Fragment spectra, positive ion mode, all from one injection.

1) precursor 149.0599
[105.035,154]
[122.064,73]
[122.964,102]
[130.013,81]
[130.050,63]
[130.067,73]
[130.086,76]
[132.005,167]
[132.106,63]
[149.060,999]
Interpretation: Tentative composition C9H9O2+. Eluted at 0.6 min.

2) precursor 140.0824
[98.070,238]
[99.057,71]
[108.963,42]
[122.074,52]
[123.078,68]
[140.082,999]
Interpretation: Tentative composition C6H10N3O+. A better scan would help confirm this. Eluted at 0.9 min.

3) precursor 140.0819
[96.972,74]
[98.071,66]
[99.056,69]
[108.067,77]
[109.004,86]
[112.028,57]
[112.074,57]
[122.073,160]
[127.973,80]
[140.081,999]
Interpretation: Tentative composition C6H10N3O+. A better scan would help confirm this. Eluted at 0.9 min.

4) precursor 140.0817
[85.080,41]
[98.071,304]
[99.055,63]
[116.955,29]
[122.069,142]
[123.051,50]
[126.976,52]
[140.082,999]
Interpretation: Likely formula C6H9N3O ([M+H]+, ion C6H10N3O+). A better scan would help confirm this. Eluted at 1.4 min.
Structure candidates for C6H9N3O [M+H]+, most likely first: 4-Amino-5-hydroxymethyl-2-methylpyrimidine, Cc1ncc(CO)c(=N)[nH]1 0.15; 3,5,6-trimethyl-4-oxido-1,2,4-triazin-4-ium, Cc1nnc(C)[n+]([O-])c1C 0.03; other 0.82
Peaks: 140.082 C6H10N3O+ (precursor); 99.055 C4H7N2O+ (C2H3N lost); 98.071 C4H8N3+ (C2H2O lost)

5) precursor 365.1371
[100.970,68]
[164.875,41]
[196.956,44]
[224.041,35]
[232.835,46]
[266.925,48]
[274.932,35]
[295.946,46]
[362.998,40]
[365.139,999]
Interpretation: Tentative composition C20H22NaO5+. Another ion of the same compound would help confirm this. Eluted at 1.8 min.

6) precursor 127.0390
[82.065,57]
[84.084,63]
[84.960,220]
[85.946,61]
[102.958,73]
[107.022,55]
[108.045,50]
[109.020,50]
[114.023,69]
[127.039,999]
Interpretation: Tentative composition C6H7O3+. Eluted at 2.2 min.

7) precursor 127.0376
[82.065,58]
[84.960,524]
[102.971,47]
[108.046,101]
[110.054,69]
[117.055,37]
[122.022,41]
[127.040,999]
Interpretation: Unknown. Eluted at 2.2 min.

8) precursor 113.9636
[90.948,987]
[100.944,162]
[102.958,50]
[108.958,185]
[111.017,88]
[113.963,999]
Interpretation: Likely iron adduct ion: FeC2H4NO+. Eluted at 2.3 min.

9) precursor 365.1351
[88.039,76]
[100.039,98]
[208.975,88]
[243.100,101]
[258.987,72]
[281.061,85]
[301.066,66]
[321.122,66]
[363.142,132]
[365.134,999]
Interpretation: Tentative composition C20H22NaO5+. Another ion of the same compound would help confirm this. Eluted at 3.2 min.

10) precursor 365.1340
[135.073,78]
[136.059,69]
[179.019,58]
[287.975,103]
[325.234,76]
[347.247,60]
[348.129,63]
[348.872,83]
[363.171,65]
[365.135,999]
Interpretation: Composition C20H22NaO5+; not identified further. Another ion of the same compound would help confirm this. Eluted at 3.8 min.

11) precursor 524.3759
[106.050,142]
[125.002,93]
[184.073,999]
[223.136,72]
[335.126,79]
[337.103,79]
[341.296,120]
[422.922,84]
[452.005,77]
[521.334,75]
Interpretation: Tentative composition C26H55NO7P+. A better scan would help confirm this. Eluted at 3.8 min.
Peaks: 184.073 C5H15NO4P+; 106.050 C3H8NO3+

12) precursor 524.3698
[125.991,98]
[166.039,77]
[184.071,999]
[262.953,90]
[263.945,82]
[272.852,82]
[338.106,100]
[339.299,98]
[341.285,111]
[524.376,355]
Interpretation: Tentative composition C26H55NO7P+. Eluted at 3.9 min.

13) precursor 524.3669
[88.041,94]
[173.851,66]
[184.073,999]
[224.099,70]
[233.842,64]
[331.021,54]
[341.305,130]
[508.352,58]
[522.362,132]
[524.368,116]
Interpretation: Composition C26H55NO7P+; not identified further. A better scan would help confirm this. Eluted at 3.9 min.
Peaks: 341.305 C21H41O3+; 184.073 C5H15NO4P+

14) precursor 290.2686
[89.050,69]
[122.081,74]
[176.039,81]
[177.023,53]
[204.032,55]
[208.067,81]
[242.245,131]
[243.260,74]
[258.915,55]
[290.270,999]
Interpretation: Tentative composition C16H36NO3+. This spectrum alone may not be enough to confirm it. Eluted at 4.2 min.

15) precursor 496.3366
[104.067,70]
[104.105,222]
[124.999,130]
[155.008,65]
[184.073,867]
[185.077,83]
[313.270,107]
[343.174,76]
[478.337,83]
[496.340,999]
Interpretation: Composition C24H51NO7P+; not identified further. Likely class: Glycerophospholipids. A better scan would help confirm this. Eluted at 4.2 min.
Peaks: 496.340 C24H51NO7P+ (precursor); 184.073 C5H15NO4P+; 124.999 C2H6O4P+

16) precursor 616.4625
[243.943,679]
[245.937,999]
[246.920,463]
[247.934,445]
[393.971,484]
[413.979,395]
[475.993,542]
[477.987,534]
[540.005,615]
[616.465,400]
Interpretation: Tentative composition C30H66NO11+. This spectrum alone may not be enough to confirm it. Some main peaks are unassigned, so the spectrum may be mixed. Eluted at 4.3 min.

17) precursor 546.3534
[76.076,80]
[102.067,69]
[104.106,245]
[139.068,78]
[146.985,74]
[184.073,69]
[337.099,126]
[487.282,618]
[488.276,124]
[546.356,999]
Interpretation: Probably LPC 18:0, C26H54NO7P, as [M+Na]+. Eluted at 4.5 min.
Peaks: 546.356 C26H54NNaO7P+ (precursor); 488.276 C22H44NNaO7P+ (C4H10 lost); 487.282 C23H45NaO7P+ (C3H9N lost); 146.985 C4H4O4P+; 104.106 C5H14NO+; 76.076 C3H10NO+

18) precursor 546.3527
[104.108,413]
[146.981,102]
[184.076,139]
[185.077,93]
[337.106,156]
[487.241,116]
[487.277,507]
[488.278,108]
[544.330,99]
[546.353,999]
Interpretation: Probably LPC 18:0, C26H54NO7P, as [M+Na]+. Eluted at 4.5 min.
Peaks: 546.353 C26H54NNaO7P+ (precursor); 487.277 C23H45NaO7P+ (C3H9N lost); 185.077 C7H14NaO4+; 184.076 C12H10NO+; 146.981 C2H5NaO4P+; 104.108 C5H14NO+

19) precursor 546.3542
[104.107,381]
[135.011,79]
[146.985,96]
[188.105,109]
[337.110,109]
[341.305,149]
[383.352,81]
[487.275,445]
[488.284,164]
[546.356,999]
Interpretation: Composition C26H54NNaO7P+; not identified further. Eluted at 4.5 min.

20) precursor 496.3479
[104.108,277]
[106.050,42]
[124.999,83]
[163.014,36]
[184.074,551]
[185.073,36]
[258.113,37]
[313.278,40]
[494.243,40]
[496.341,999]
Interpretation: By mass alone: 106.050 C3H8NO3+, 104.108 C5H14NO+. Commonly read as 104.108 (choline), though other structures fit. Eluted at 4.5 min.

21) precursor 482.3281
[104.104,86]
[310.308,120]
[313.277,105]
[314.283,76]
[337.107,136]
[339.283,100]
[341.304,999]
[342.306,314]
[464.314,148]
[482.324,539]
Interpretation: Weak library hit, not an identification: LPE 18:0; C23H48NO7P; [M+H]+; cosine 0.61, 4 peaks. Eluted at 4.8 min.

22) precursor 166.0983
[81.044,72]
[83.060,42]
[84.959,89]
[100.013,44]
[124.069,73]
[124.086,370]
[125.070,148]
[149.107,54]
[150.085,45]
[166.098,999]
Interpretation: Tentative composition C8H12N3O+. A better scan would help confirm this. Eluted at 4.9 min.
Peaks: 166.098 C8H12N3O+ (precursor); 125.070 C6H9N2O+ (C2H3N lost); 124.086 C6H10N3+ (C2H2O lost); 83.060 C4H7N2+ (C4H5NO lost); 81.044 C4H5N2+ (C4H7NO lost)

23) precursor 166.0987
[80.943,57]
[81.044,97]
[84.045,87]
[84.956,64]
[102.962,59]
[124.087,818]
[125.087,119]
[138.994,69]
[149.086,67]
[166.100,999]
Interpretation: Candidate ion formulas, none certain: C8H12N3O+ (43% of fragment height). Losses from the precursor: C2H2O to 124.087. By mass alone: 84.045 C4H6NO+. Eluted at 4.9 min.

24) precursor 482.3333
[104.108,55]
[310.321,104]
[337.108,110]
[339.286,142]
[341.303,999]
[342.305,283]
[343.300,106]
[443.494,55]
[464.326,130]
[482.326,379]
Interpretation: By mass alone: 104.108 C5H14NO+. Eluted at 4.9 min.

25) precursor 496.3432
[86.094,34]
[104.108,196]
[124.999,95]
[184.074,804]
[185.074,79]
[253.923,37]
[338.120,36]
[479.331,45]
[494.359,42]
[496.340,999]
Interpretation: Tentative composition C24H51NO7P+. A better scan would help confirm this. Eluted at 4.9 min.
Peaks: 496.340 C24H51NO7P+ (precursor); 184.074 C5H15NO4P+; 124.999 C2H6O4P+; 104.108 C5H14NO+

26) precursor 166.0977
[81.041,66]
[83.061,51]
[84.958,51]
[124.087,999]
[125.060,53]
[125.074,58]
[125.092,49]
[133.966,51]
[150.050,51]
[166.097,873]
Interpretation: Candidate ion formulas, none certain: C8H12N3O+ (44% of fragment height). The first would be C8H11N3O as [M+H]+. Under C8H12N3O+: fragments: 124.087 C6H10N3+, 83.061 C4H7N2+. Losses from the precursor: C2H2O to 124.087. Eluted at 5.0 min.

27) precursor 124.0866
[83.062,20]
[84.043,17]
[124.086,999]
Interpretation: Tentative composition C6H10N3+. A better scan would help confirm this. Eluted at 5.1 min.

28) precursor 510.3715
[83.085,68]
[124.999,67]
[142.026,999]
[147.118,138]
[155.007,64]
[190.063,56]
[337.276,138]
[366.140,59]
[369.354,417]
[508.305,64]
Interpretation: Tentatively CC(C)CCCC(C)C1CCC2C3CC=C4CC(OP(=O)(O)OCCN)CCC4(C)C3CCC12C (C29H52NO4P, [M+H]+). Likely class: Steroids and steroid derivatives. Eluted at 5.1 min.
Structure candidates for C29H52NO4P [M+H]+, most likely first: CC(C)CCCC(C)C1CCC2C3CC=C4CC(OP(=O)(O)OCCN)CCC4(C)C3CCC12C 0.52; CC(C)CCCC(C)C1CCC2C3CC=C4CC(NCCOP(=O)(O)O)CCC4(C)C3CCC12C (in silico) 0.03; other 0.45
Peaks: 369.354 C27H45+; 190.063 C7H13NO3P+; 142.026 C2H9NO4P+; 124.999 C2H6O4P+; 83.085 C6H11+

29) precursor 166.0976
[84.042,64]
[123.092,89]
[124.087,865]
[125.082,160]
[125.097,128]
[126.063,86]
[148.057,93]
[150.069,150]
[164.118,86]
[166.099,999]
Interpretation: Losses from the precursor: C2H2O to 124.087, HNCO to 123.092. By mass alone: 123.092 C7H11N2+. Eluted at 5.1 min.

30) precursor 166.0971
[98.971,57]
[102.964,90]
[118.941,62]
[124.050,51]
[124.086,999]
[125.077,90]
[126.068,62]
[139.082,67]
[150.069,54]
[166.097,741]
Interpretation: Likely formula C8H11N3O ([M+H]+, ion C8H12N3O+). A better scan would help confirm this. Eluted at 5.2 min.
Structure candidates for C8H11N3O [M+H]+, most likely first: CC(=O)Nc1cc(C)cc(N)n1 (in silico) 0.07; CC(=O)Nc1nc(N)ccc1C (in silico) 0.04; CC(=O)Nc1ccc(C)c(N)n1 (in silico) 0.03; other 0.86
Peaks: 166.097 C8H12N3O+ (precursor); 124.086 C6H10N3+ (C2H2O lost); 124.050 C5H6N3O+ (C3H6 lost)

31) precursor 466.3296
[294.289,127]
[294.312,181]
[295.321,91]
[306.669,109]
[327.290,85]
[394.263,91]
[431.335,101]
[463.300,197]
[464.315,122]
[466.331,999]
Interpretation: Tentative composition C23H49NO6P+. Eluted at 5.2 min.

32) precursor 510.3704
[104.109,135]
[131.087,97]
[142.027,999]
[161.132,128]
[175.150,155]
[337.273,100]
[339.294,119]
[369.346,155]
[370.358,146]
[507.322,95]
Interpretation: [M+H]+ of C29H52NO4P; probably CC(C)CCCC(C)C1CCC2C3CC=C4CC(OP(=O)(O)OCCN)CCC4(C)C3CCC12C or a near isomer. Likely class: Steroids and steroid derivatives. A better scan would help confirm this. Eluted at 5.2 min.
Structure candidates for C29H52NO4P [M+H]+, most likely first: CC(C)CCCC(C)C1CCC2C3CC=C4CC(OP(=O)(O)OCCN)CCC4(C)C3CCC12C 0.33; other 0.67
Peaks: 161.132 C12H17+; 142.027 C2H9NO4P+

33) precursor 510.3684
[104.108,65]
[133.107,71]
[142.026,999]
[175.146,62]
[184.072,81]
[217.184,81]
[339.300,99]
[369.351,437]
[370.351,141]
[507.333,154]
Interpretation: Tentative composition C29H53NO4P+. Likely class: Steroids and steroid derivatives. A better scan would help confirm this. Eluted at 5.2 min.
Peaks: 369.351 C27H45+; 184.072 C5H15NO4P+; 142.026 C2H9NO4P+; 104.108 C5H14NO+

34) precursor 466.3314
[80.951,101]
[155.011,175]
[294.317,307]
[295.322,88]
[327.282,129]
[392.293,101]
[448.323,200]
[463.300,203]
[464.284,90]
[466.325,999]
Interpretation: Losses from the precursor: H2O to 448.323. Eluted at 5.2 min.

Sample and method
Acquired on: impact
Run details: method: C18 reverse phase, ESI positive, Maxis Impact HD; run type: blank
Project: Malawi Legume Study
